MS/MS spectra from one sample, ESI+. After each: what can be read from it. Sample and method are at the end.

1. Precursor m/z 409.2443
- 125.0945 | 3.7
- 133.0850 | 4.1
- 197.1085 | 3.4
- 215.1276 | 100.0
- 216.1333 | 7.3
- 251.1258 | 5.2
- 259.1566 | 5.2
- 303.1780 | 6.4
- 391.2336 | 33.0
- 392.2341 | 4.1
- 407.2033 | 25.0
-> Best ion formula, uncertain: C19H37O9+. A better scan would help confirm this. (p = 0.66). Eluted at 3.5 min.
Ranked candidates for C19H36O9 [M+H]+: C#CCOCCOCCOCCOCCOCCOCCOCCOCCO 0.27; CC(C)=CC(=O)OCCOCCOCCOCCOCCOCCOCCO 0.04; none of these 0.69

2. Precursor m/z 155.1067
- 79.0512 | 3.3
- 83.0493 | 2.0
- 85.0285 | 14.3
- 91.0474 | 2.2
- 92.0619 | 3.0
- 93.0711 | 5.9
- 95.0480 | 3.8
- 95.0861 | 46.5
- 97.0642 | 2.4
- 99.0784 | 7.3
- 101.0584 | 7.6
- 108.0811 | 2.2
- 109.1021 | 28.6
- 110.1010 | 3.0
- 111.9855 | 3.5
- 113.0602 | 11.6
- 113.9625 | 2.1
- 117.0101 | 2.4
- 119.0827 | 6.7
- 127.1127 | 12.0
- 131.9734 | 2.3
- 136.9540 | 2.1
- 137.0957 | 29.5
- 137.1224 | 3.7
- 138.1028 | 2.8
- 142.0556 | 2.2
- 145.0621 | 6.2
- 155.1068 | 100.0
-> Ion C9H15O2+, likely [M+H]+ of C9H14O2; structure open. Class: Lactones. A better scan would help confirm this. (p = 0.92). Eluted at 3.5 min.
Ranked candidates for C9H14O2 [M+H]+: Octahydrocoumarin, trans-(-)-, O=C1CCC2CCCCC2O1 0.30; 5-pent-1-enyloxolan-2-one, CCCC=CC1CCC(=O)O1 0.16; 5-(3-methylbut-1-enyl)oxolan-2-one, CC(C)C=CC1CCC(=O)O1 0.04; 5-(2,2-dimethylcyclopropyl)oxolan-2-one, CC1(C)CC1C1CCC(=O)O1 0.03; none of these 0.47

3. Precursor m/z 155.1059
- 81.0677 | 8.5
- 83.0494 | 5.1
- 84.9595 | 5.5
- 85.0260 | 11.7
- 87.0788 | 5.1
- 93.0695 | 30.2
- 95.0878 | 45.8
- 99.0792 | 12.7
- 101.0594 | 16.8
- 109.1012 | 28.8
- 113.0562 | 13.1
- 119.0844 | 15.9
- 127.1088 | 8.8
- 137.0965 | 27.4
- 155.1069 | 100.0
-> Ion C9H15O2+, likely [M+H]+ of C9H14O2; structure open. A better scan would help confirm this. (p = 0.76). Eluted at 3.5 min.
Ranked candidates for C9H14O2 [M+H]+: Octahydrocoumarin, trans-(-)-, O=C1CCC2CCCCC2O1 0.24; 5-pent-1-enyloxolan-2-one, CCCC=CC1CCC(=O)O1 0.13; 5-(3-methylbut-1-enyl)oxolan-2-one, CC(C)C=CC1CCC(=O)O1 0.04; none of these 0.59

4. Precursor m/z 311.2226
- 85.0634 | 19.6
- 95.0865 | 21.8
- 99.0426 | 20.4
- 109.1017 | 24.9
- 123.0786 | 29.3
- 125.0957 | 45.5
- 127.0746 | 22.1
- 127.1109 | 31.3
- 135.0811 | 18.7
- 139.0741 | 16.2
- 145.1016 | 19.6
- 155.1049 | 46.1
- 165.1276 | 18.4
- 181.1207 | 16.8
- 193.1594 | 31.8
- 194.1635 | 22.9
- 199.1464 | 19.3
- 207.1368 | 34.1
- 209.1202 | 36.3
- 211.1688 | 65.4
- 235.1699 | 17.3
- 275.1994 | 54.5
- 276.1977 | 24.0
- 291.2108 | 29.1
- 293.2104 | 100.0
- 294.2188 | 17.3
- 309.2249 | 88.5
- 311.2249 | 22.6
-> Composition C18H31O4+; not identified further. A better scan would help confirm this. (p = 0.95). Eluted at 3.6 min.

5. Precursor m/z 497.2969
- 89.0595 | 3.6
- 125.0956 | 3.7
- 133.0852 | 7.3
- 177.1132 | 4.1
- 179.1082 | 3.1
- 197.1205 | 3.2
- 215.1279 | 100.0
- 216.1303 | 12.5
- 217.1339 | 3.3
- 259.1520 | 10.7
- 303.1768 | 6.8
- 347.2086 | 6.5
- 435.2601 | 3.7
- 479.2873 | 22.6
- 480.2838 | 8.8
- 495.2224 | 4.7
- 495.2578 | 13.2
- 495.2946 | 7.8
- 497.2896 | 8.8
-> Best ion formula, uncertain: C23H45O11+. A better scan would help confirm this. (p = 0.71). Eluted at 3.6 min.

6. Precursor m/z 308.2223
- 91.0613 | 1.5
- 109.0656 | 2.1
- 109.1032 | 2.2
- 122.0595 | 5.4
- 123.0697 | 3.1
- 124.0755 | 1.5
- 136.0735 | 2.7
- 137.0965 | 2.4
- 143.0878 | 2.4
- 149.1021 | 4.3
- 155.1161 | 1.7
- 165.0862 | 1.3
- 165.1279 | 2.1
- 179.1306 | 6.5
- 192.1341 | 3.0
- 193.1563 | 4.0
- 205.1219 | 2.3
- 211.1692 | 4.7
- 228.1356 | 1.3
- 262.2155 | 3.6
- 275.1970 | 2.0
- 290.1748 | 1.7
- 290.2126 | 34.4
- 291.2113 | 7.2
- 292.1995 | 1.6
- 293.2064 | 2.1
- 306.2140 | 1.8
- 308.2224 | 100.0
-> Main product ions: 262.2155 C17H28NO+, 211.1692 C13H23O2+, 122.0595 C7H8NO+. Ion C18H30NO3+, likely [M+H]+ of C18H29NO3; structure open. Eluted at 3.6 min.

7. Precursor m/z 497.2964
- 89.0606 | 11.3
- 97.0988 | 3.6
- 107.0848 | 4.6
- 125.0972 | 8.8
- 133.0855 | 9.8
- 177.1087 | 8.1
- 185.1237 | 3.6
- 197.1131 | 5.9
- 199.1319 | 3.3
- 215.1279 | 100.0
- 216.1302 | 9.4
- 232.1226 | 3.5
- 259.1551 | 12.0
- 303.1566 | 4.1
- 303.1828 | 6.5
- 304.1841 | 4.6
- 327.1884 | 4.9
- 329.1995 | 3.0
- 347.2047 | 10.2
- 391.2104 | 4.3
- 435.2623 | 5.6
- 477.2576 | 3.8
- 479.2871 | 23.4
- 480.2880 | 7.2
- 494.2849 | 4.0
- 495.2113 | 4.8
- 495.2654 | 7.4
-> Ion C23H45O11+, likely [M+H]+ of C23H44O11; structure open. A better scan would help confirm this. (p = 0.79). Eluted at 3.6 min.
Ranked candidates for C23H44O11 [M+H]+: O=C(CCCCCCCC(=O)OCCOCCOCCOCCO)OCCOCCOCCO (in silico) 0.06; O=C(O)CCCCCCCC(=O)OCCOCCOCCOCCOCCOCCOCCO (in silico) 0.04; none of these 0.90

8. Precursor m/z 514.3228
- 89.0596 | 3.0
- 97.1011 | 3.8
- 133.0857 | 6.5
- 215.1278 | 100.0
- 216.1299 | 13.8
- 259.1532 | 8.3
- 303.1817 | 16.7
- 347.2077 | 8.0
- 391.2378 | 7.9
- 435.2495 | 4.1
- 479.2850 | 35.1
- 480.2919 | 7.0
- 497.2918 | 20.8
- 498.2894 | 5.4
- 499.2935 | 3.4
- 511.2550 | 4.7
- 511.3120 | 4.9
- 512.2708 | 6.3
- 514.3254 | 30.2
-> Main product ions: 479.2850 C23H43O10+, 259.1532 C13H23O5+, 215.1278 C11H19O4+, 133.0857 C6H13O3+. Ion C23H48NO11+, likely [M+NH4]+ of C23H44O11; structure open. (p = 0.90). Eluted at 3.6 min.
Ranked candidates for C23H44O11 [M+NH4]+: O=C(O)CCCCCCCC(=O)OCCOCCOCCOCCOCCOCCOCCO (in silico) 0.20; none of these 0.80

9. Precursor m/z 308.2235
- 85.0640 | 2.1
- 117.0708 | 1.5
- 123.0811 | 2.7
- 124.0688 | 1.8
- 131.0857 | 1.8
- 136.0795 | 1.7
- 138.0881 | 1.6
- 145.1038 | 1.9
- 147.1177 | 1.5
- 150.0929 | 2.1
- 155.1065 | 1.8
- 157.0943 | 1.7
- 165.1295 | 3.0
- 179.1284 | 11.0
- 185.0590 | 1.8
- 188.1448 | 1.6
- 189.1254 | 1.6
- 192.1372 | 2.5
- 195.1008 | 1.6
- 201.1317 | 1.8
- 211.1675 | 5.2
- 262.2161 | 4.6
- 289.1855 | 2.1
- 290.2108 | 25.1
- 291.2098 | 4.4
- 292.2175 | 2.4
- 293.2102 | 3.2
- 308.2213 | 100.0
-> Ion C18H30NO3+, likely [M+H]+ of C18H29NO3; structure open. A better scan would help confirm this. (p = 0.74). Eluted at 3.6 min.
Ranked candidates for C18H29NO3 [M+H]+: O=C(O)CC1(CN2CC3(CCCCC3)CC2=O)CCCCC1 0.28; N-(5-ethyl-5-methyl-2-oxofuran-3-yl)undec-10-enamide, C=CCCCCCCCCC(=O)NC1=CC(C)(CC)OC1=O 0.03; none of these 0.69

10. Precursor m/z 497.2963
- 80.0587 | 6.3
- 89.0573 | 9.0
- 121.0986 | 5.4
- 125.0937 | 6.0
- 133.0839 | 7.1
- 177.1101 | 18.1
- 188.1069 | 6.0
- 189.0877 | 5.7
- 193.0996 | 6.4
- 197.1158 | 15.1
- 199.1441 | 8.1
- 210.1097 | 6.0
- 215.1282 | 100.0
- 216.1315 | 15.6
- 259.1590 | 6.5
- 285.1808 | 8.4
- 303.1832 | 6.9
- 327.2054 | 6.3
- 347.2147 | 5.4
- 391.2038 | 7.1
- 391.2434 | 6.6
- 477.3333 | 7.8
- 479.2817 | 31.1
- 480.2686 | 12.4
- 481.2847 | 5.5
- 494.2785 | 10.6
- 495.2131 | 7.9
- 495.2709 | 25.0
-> Best ion formula, uncertain: C23H45O11+. A better scan would help confirm this. Eluted at 3.6 min.

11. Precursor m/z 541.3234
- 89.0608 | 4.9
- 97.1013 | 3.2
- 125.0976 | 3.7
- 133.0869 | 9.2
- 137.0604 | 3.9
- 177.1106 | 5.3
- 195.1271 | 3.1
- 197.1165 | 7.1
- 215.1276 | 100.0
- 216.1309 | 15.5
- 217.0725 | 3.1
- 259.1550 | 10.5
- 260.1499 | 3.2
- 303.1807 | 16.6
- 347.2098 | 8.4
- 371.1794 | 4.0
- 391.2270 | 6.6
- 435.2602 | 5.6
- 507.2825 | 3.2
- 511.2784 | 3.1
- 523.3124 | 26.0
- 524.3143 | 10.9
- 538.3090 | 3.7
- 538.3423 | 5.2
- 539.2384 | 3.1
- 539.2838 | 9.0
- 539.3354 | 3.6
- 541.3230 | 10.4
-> Best ion formula, uncertain: C25H49O12+. A better scan would help confirm this. (p = 0.69). Eluted at 3.7 min.
Ranked candidates for C25H48O12 [M+H]+: O=C(O)CCCCCCCC(=O)OCCOCCOCCOCCOCCOCCOCCOCCO (in silico) 0.11; none of these 0.89

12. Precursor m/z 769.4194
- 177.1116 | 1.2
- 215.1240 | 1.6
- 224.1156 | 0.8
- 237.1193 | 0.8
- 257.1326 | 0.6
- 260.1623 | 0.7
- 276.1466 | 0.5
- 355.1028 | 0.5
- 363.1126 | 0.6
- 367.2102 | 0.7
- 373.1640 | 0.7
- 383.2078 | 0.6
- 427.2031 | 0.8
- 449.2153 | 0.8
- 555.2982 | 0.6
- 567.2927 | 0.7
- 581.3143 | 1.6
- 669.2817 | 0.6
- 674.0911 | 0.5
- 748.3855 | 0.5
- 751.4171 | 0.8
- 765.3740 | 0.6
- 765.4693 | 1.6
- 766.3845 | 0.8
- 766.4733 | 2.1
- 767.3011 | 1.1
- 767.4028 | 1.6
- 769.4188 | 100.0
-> Best ion formula, uncertain: C34H66NaO17+. This ion alone may not settle the call. Eluted at 3.7 min.

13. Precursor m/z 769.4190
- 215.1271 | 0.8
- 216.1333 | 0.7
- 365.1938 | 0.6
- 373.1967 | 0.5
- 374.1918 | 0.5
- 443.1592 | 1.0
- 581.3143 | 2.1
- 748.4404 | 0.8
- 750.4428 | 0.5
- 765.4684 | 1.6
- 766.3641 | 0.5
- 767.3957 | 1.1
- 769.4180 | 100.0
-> Best ion formula, uncertain: C34H66NaO17+. This ion alone may not settle the call. Eluted at 3.7 min.

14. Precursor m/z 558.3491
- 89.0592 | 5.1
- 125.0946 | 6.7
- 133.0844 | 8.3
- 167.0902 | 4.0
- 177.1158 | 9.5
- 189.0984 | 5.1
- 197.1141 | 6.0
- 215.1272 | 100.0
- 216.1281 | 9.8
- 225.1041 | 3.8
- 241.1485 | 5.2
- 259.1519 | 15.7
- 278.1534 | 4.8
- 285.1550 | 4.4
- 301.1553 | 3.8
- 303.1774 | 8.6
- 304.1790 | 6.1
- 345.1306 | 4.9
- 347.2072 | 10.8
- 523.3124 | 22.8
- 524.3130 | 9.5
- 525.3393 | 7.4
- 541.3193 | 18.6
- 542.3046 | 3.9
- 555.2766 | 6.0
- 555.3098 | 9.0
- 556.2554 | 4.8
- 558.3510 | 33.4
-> Best ion formula, uncertain: C25H52NO12+. This ion alone may not settle the call. (p = 0.85). Eluted at 3.7 min.

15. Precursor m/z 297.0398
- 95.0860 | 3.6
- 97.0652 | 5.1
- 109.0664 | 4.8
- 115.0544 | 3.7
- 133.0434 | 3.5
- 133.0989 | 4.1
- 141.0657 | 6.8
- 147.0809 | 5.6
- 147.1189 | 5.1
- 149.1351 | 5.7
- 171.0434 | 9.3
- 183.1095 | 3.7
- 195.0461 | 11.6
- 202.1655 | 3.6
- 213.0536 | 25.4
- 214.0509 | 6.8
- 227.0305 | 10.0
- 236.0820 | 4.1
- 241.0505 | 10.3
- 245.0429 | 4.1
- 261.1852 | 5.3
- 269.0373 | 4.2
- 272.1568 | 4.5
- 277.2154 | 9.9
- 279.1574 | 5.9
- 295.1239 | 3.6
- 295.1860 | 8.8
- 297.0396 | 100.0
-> Best ion formula, uncertain: C16H9O6+. Eluted at 3.7 min.

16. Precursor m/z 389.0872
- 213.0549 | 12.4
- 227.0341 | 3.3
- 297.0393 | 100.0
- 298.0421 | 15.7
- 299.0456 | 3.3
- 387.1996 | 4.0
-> [M+H]+ of C19H16O9; a weak lead is (+)1-O-demethylvariecolorquinone A, Cc1cc2c(c(O)c1C(=O)OCC(O)CO)C(=O)c1c(O)cc(O)cc1C2=O or something close to it. (p = 0.51). Eluted at 3.7 min.
Ranked candidates for C19H16O9 [M+H]+: (+)1-O-demethylvariecolorquinone A, Cc1cc2c(c(O)c1C(=O)OCC(O)CO)C(=O)c1c(O)cc(O)cc1C2=O 0.40; Cc1c(C(=O)OCC(O)CO)c(O)cc2c1C(=O)c1c(O)cc(O)cc1C2=O (in silico) 0.05; none of these 0.55

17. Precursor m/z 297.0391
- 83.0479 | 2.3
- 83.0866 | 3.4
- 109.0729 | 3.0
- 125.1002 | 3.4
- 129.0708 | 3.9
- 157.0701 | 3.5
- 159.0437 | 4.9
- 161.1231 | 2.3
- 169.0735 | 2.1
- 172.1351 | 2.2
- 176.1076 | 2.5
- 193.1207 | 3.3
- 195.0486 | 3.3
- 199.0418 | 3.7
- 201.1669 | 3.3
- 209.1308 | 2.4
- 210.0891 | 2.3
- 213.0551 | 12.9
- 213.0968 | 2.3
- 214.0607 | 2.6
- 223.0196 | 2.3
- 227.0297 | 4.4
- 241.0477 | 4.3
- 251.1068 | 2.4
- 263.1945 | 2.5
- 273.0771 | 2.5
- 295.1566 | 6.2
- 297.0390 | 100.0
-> Best ion formula, uncertain: C16H9O6+. Eluted at 3.7 min.

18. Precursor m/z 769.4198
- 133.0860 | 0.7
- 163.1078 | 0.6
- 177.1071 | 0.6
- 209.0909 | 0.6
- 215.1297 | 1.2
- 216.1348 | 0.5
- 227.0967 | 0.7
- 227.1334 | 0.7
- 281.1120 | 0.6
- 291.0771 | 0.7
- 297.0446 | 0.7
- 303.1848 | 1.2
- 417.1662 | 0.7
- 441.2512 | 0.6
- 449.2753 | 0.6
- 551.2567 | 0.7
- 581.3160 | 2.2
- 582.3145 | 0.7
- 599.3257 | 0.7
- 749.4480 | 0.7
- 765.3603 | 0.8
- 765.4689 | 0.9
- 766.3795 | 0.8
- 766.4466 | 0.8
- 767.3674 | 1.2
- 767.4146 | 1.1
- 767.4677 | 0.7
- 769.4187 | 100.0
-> Best ion formula, uncertain: C34H66NaO17+. This ion alone may not settle the call. Eluted at 3.7 min.

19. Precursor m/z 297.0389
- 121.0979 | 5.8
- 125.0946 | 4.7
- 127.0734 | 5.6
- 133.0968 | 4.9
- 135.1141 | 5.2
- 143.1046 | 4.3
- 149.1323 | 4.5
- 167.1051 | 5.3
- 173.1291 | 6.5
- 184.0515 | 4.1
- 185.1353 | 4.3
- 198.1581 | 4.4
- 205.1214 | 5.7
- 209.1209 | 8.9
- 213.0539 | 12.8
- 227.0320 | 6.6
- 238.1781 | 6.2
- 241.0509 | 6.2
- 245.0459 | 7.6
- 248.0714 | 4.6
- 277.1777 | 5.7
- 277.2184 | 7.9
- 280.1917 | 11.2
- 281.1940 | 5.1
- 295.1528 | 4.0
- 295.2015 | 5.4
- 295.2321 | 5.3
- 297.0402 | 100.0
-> Best ion formula, uncertain: C16H9O6+. Eluted at 3.7 min.
